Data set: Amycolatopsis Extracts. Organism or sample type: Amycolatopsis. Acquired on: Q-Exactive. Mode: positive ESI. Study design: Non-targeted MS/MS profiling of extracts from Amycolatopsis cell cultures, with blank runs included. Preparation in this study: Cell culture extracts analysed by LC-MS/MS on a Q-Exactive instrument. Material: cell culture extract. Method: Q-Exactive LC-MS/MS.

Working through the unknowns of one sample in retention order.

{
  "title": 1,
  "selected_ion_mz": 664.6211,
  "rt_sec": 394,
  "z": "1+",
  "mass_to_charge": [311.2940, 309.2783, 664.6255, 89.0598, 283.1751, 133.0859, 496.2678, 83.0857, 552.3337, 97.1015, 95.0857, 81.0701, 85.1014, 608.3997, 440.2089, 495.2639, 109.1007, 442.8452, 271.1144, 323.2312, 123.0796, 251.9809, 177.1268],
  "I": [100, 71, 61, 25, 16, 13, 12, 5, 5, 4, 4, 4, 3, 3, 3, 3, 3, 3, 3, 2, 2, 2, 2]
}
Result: C42H82NO4+; most likely C42H82NO4 as [M]+. No structure assigned. This scan alone may not settle the call. (p = 0.80).
Structure candidates for C42H82NO4 [M]+, most likely first: CCCCCCCCC=CCCCCCCCC(=O)OCC[N+](C)(C)CCOC(=O)CCCCCCCCCCCCCCCCC (in silico) (0.17) | other (0.83)
Peak assignments: 664.6255: precursor | 311.2940: C20H39O2+ | 309.2783: C20H37O2+ | 97.1015: C7H13+ | 95.0857: C7H11+ | 83.0857: C6H11+ | 81.0701: C6H9+

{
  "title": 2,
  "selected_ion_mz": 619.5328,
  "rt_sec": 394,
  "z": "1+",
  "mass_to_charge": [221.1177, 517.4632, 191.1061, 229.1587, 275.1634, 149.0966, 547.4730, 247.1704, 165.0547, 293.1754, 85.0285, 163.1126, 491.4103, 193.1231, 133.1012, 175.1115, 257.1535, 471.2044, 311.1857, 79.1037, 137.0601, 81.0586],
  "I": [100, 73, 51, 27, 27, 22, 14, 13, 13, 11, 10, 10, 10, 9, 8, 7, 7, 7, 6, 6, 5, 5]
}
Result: Fragments with one fitting formula: 163.1126 C11H15O+, 133.1012 C10H13+, 85.0285 C4H5O2+. Candidate ion formulas, none certain: C39H71O5+, score 0.36. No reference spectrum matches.

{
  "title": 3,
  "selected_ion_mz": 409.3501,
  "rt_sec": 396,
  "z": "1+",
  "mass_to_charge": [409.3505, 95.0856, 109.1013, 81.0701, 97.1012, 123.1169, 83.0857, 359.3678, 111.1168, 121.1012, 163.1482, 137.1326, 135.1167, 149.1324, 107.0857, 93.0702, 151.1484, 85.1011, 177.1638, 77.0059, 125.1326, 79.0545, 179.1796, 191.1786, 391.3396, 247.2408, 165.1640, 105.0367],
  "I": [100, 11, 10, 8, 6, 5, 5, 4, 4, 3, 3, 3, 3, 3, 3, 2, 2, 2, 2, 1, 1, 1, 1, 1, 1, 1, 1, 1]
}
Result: Candidate ion formulas, none certain: C26H49OS+, score 0.52. Under C26H49OS+: main product ions: 391.3396 C26H47S+, 359.3678 C26H47+, 247.2408 C18H31+, 191.1786 C14H23+, 179.1796 C13H23+, 177.1638 C13H21+, 165.1640 C12H21+, 163.1482 C12H19+, 151.1484 C11H19+, 149.1324 C11H17+, 137.1326 C10H17+, 135.1167 C10H15+, 125.1326 C9H17+, 123.1169 C9H15+, 121.1012 C9H13+, 111.1168 C8H15+, 109.1013 C8H13+, 107.0857 C8H11+, 105.0367 C4H9OS+, 97.1012 C7H13+, 95.0856 C7H11+, 93.0702 C7H9+, 85.1011 C6H13+, 83.0857 C6H11+, 81.0701 C6H9+, 79.0545 C6H7+, 77.0059 C2H5OS+. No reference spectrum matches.

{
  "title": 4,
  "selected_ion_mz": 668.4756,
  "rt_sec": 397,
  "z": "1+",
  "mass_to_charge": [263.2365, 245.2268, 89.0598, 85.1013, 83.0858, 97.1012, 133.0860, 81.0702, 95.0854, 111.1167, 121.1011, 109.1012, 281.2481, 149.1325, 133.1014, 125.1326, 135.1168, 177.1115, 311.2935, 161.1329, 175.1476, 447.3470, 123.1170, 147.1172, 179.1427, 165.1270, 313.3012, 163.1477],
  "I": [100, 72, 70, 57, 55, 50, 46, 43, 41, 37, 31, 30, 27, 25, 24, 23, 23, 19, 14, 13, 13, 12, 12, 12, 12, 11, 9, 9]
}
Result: Fragments with one fitting formula: 163.1477 C12H19+, 161.1329 C12H17+, 149.1325 C11H17+, 147.1172 C11H15+, 135.1168 C10H15+, 133.1014 C10H13+, 125.1326 C9H17+, 123.1170 C9H15+, 121.1011 C9H13+, 111.1167 C8H15+, 109.1012 C8H13+, 97.1012 C7H13+, 95.0854 C7H11+, 89.0598 C4H9O2+, 85.1013 C6H13+, 83.0858 C6H11+, 81.0702 C6H9+. Commonly read as 89.0598 (polyethylene glycol unit), though other structures fit. Candidate ion formulas, none certain: C37H66NO9+, score 0.23. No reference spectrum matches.

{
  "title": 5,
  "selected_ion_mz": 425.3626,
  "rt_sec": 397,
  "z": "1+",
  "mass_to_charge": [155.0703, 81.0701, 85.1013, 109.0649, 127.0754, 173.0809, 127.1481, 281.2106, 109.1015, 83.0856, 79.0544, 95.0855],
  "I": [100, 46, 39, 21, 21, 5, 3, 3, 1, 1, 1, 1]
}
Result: [M+H]+ of C26H48O4, probably DINCH, CC(C)CCCCCCOC(=O)C1CCCCC1C(=O)OCCCCCCC(C)C. (p = 0.82).
Structure candidates for C26H48O4 [M+H]+, most likely first: DINCH, CC(C)CCCCCCOC(=O)C1CCCCC1C(=O)OCCCCCCC(C)C (0.82) | dinonyl cyclohexane-1,2-dicarboxylate, CCCCCCCCCOC(=O)C1CCCCC1C(=O)OCCCCCCCCC (0.04) | other (0.14)
Peak assignments: 173.0809: C8H13O4+ | 155.0703: C8H11O3+ | 127.0754: C7H11O2+ | 109.0649: C7H9O+ | 85.1013: C6H13+ (*CCCC(C)C) | 81.0701: C6H9+

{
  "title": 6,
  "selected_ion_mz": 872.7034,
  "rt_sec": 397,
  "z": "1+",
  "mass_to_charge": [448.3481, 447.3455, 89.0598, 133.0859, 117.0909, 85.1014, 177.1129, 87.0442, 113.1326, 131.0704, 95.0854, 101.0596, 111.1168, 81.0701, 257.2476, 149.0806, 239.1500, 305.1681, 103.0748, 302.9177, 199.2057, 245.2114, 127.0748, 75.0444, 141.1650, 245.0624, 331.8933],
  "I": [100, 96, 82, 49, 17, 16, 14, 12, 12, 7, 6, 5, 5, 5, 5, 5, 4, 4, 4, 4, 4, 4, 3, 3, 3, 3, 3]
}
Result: Fragments with one fitting formula: 113.1326 C8H17+, 111.1168 C8H15+, 95.0854 C7H11+, 89.0598 C4H9O2+, 87.0442 C4H7O2+, 85.1014 C6H13+, 81.0701 C6H9+. Commonly read as 89.0598 (polyethylene glycol unit), though other structures fit. No confident formula. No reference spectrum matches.

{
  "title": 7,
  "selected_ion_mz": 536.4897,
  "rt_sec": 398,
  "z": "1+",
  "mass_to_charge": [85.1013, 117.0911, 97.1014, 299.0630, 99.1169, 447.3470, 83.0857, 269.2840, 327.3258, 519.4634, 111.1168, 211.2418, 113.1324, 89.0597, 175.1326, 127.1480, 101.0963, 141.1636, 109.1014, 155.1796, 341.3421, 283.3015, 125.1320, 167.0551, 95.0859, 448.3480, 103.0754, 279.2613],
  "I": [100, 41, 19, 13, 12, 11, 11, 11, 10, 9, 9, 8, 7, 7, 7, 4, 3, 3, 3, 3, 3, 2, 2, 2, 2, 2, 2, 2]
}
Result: Ion formula probably C30H66NO6+. This scan alone may not settle the call. (p = 0.73).
Structure candidates for C30H62O6 [M+NH4]+, most likely first: CCCCCCCCCCOCCOCCOCCOCCOCCOCCCCCCCCCC (0.16) | CCCCCCCCCCCCCCCCCCCCOCCOCCOCCOCCOCCO (in silico) (0.06) | other (0.78)
Peak assignments: 519.4634: C30H63O6+ loss of NH3 | 269.2840: C18H37O+ | 211.2418: C15H31+ | 175.1326: C9H19O3+ | 117.0911: C6H13O2+ | 113.1324: C8H17+ | 111.1168: C8H15+ | 99.1169: C7H15+ | 97.1014: C7H13+ | 85.1013: C6H13+ | 83.0857: C6H11+

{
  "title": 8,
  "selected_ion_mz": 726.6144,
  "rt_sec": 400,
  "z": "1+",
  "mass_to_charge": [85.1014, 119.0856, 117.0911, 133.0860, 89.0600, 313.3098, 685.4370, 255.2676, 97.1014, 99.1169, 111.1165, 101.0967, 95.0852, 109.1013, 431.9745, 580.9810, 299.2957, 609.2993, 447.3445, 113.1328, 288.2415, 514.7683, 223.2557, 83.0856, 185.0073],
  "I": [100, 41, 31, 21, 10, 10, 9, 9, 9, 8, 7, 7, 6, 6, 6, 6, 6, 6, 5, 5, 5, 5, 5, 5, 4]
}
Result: Ion formula probably C39H84NO10+. This scan alone may not settle the call. (p = 0.67).
Peak assignments: 313.3098: C20H41O2+ | 299.2957: C19H39O2+ | 255.2676: C17H35O+ | 119.0856: C9H11+ | 117.0911: C6H13O2+ | 113.1328: C8H17+ | 111.1165: C8H15+ | 109.1013: C8H13+ | 101.0967: C6H13O+ | 99.1169: C7H15+ | 97.1014: C7H13+ | 95.0852: C7H11+ | 85.1014: C6H13+ | 83.0856: C6H11+
